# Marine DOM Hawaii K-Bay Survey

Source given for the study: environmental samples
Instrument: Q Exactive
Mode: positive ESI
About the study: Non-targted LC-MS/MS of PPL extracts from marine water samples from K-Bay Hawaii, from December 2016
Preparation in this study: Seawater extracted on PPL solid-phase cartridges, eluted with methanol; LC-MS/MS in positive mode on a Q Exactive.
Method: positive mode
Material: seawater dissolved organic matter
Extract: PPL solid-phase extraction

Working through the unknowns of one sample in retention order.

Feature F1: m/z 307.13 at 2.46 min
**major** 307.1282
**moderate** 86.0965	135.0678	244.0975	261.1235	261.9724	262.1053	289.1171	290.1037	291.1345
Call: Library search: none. No confident formula. By mass alone: 86.0965 C5H12N+. Often a marker: 86.0965 (leucine or isoleucine immonium); isomers are possible.

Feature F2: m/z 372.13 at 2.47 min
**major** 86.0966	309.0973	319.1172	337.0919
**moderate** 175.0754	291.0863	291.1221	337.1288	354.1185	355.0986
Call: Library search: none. No confident formula. By mass alone: 86.0966 C5H12N+. Often a marker: 86.0966 (leucine or isoleucine immonium); isomers are possible.

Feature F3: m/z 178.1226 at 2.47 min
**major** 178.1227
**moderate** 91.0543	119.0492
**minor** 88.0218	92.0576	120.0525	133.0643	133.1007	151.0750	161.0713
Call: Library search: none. No confident formula. By mass alone: 91.0543 C7H7+. Often a marker: 91.0543 (benzyl or tropylium); isomers are possible.

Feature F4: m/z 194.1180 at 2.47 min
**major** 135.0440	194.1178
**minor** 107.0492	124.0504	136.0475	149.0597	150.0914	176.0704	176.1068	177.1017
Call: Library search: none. No confident formula. By mass alone: 107.0492 C7H7O+.

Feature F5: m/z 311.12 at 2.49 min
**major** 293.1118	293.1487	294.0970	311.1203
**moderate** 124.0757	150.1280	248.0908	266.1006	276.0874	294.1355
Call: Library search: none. No confident formula. By mass alone: 124.0757 C7H10NO+.

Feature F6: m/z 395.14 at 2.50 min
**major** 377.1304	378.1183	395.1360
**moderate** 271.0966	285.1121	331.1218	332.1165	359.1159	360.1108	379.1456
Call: Reads as calcium adduct ion (CaC13H29N3O6S+).

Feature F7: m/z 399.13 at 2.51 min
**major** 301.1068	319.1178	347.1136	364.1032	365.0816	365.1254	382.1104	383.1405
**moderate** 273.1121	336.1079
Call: Reads as metal adduct ion.

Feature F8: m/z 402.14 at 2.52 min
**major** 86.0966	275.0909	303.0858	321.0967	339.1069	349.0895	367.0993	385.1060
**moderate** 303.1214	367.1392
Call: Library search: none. No confident formula. By mass alone: 86.0966 C5H12N+. Often a marker: 86.0966 (leucine or isoleucine immonium); isomers are possible.

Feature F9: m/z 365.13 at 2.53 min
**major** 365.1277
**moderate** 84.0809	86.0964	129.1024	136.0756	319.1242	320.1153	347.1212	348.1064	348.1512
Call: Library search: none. No confident formula. By mass alone: 136.0756 C8H10NO+, 129.1024 C6H13N2O+, 86.0964 C5H12N+, 84.0809 C5H10N+. Often a marker: 136.0756 (tyrosine immonium), 86.0964 (leucine or isoleucine immonium), 84.0809 (lysine or pipecolate immonium); isomers are possible.

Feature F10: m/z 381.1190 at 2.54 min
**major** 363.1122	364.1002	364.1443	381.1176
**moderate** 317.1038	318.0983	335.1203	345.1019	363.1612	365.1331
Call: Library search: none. No confident formula.

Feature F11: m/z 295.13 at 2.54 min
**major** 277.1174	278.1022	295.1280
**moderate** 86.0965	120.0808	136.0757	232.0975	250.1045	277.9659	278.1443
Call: Reads as calcium adduct ion (CaC11H24N2O3Na+).

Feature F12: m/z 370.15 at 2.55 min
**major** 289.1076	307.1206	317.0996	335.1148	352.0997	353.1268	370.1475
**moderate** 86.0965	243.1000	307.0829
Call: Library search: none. No confident formula. By mass alone: 86.0965 C5H12N+. Often a marker: 86.0965 (leucine or isoleucine immonium); isomers are possible.

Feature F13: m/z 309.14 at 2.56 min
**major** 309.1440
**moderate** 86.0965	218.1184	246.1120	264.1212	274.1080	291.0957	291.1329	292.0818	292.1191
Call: Reads as calcium adduct ion (CaC12H29O4S+).

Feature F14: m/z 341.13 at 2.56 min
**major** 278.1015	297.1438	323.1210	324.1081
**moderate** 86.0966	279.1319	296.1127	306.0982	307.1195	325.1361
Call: Reads as metal adduct ion.

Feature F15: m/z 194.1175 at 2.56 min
**major** 135.0440	194.1176
**minor** 107.0493	136.0475	149.0600	149.0959	150.0912	176.0701	176.1074	177.1024
Call: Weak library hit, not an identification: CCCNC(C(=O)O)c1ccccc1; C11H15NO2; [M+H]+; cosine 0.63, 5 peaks. No confident formula. By mass alone: 107.0493 C7H7O+.

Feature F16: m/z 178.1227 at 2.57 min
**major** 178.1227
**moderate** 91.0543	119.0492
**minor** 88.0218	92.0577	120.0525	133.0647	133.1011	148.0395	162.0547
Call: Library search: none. No confident formula. By mass alone: 91.0543 C7H7+. Often a marker: 91.0543 (benzyl or tropylium); isomers are possible.

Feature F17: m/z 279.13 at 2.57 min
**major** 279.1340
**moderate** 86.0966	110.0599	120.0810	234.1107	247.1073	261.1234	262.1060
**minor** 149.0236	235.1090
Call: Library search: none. No confident formula. By mass alone: 120.0810 C8H10N+, 110.0599 C6H8NO+, 86.0966 C5H12N+. Often a marker: 120.0810 (phenylalanine immonium), 86.0966 (leucine or isoleucine immonium); isomers are possible.

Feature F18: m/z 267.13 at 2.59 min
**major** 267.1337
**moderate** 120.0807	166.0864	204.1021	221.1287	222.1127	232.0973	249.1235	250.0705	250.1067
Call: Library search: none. No confident formula.

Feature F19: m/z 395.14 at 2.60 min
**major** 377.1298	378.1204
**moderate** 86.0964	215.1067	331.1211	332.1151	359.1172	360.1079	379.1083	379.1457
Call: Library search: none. No confident formula. By mass alone: 86.0964 C5H12N+. Often a marker: 86.0964 (leucine or isoleucine immonium); isomers are possible.

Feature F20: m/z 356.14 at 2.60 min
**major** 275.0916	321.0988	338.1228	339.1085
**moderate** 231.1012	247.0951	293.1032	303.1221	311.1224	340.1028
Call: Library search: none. No confident formula.

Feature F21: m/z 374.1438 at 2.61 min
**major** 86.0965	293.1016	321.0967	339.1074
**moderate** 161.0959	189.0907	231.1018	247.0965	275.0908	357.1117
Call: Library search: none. No confident formula. By mass alone: 86.0965 C5H12N+. Often a marker: 86.0965 (leucine or isoleucine immonium); isomers are possible.

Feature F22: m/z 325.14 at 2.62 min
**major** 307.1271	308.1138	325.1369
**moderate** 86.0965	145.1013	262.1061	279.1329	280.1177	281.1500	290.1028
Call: Reads as calcium adduct ion (CaC12H26N2O4Na+).

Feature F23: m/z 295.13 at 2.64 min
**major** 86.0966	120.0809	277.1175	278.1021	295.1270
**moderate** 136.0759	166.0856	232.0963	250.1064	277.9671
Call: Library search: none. No confident formula. By mass alone: 136.0759 C8H10NO+, 120.0809 C8H10N+, 86.0966 C5H12N+. Often a marker: 136.0759 (tyrosine immonium), 120.0809 (phenylalanine immonium), 86.0966 (leucine or isoleucine immonium); isomers are possible.

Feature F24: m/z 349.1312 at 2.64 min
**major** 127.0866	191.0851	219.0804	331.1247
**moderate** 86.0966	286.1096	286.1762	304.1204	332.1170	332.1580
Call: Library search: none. No confident formula. By mass alone: 127.0866 C6H11N2O+, 86.0966 C5H12N+. Often a marker: 86.0966 (leucine or isoleucine immonium); isomers are possible.

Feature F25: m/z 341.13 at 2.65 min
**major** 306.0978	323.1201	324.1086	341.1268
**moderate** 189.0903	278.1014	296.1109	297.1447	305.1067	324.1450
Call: Reads as metal adduct ion.

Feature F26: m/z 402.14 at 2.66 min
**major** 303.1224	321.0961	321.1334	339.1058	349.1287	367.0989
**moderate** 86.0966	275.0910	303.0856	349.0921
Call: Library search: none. No confident formula. By mass alone: 86.0966 C5H12N+. Often a marker: 86.0966 (leucine or isoleucine immonium); isomers are possible.

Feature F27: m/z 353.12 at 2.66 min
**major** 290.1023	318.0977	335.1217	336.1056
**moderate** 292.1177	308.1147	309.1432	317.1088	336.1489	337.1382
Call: Reads as calcium adduct ion (CaC15H25N2O3S+).

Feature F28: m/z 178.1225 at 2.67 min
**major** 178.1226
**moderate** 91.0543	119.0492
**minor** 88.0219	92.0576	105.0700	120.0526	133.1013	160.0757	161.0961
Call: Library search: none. No confident formula. By mass alone: 91.0543 C7H7+. Often a marker: 91.0543 (benzyl or tropylium); isomers are possible.

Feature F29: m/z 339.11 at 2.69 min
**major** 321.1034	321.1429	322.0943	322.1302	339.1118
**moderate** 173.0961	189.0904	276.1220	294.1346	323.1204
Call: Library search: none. No confident formula.

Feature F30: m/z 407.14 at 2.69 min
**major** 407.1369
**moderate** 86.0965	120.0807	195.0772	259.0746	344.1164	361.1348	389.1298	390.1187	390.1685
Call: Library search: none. No confident formula. By mass alone: 120.0807 C8H10N+, 86.0965 C5H12N+. Often a marker: 120.0807 (phenylalanine immonium), 86.0965 (leucine or isoleucine immonium); isomers are possible.

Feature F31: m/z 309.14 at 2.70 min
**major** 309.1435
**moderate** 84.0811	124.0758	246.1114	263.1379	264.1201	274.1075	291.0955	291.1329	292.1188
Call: Reads as calcium adduct ion (CaC12H29O4S+).

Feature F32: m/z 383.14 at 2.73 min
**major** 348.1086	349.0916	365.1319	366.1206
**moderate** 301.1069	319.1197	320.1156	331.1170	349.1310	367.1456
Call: Reads as metal adduct ion.

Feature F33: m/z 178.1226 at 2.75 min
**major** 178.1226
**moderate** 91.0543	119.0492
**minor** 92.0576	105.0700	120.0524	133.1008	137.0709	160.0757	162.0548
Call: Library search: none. No confident formula. By mass alone: 91.0543 C7H7+. Often a marker: 91.0543 (benzyl or tropylium); isomers are possible.

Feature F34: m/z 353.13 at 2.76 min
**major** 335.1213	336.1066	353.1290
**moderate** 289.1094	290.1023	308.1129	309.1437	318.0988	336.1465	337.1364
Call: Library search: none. No confident formula.
